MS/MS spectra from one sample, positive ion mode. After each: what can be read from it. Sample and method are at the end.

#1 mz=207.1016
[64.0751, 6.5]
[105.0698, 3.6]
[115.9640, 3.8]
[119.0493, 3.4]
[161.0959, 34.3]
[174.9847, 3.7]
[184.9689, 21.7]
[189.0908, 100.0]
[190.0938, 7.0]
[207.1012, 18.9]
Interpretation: No confident formula. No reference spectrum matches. Retention 3.1 min.

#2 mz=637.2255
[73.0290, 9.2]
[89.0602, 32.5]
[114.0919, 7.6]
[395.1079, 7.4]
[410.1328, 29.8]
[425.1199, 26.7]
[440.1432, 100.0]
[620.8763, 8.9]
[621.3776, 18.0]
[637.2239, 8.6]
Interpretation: By mass alone: 114.0919 C6H12NO+, 89.0602 C4H9O2+, 73.0290 C3H5O2+. No confident formula. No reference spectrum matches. Retention 3.2 min.

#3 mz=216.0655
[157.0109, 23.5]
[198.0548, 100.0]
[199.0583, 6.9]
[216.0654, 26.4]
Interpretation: No confident formula. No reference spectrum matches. Retention 3.3 min.

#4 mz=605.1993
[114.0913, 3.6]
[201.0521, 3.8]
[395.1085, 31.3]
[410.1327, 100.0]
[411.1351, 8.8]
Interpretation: No confident formula. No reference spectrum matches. Retention 3.4 min.

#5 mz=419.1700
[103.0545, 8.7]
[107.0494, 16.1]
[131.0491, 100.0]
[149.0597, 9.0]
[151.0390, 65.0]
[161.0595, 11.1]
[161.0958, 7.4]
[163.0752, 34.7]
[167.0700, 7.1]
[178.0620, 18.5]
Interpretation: By mass alone: 107.0494 C7H7O+, 103.0545 C8H7+. No confident formula. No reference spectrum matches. Retention 3.5 min.

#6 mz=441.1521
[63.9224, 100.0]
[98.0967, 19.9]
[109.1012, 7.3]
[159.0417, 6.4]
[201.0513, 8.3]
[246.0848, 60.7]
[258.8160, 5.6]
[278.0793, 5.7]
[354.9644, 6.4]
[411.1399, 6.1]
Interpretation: By mass alone: 109.1012 C8H13+, 98.0967 C6H12N+. No confident formula. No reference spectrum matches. Retention 3.5 min.

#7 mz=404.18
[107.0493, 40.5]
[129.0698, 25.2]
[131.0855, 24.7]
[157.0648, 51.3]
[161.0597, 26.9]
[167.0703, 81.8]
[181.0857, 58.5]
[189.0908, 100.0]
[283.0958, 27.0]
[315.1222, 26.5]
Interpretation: By mass alone: 131.0855 C10H11+, 129.0698 C10H9+, 107.0493 C7H7O+. No confident formula. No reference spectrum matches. Retention 3.6 min.

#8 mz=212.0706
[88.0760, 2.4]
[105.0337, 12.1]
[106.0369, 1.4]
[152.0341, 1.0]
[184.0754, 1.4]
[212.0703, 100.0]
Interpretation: By mass alone: 88.0760 C4H10NO+. No confident formula. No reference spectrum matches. Retention 3.7 min.

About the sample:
Species: Euphorbiaceae
Instrument: Q-Exactive Plus
Preparation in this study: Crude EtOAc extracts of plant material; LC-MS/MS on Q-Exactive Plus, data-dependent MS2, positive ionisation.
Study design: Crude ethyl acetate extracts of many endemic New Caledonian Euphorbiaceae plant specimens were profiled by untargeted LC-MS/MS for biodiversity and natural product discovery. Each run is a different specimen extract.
Material: plant crude extract
Extract: ethyl acetate
Setting: New Caledonia
Method: Q-Exactive Plus, ddMS2, positive mode
Data set: New Caledonian Euphorbiaceae part2
Repository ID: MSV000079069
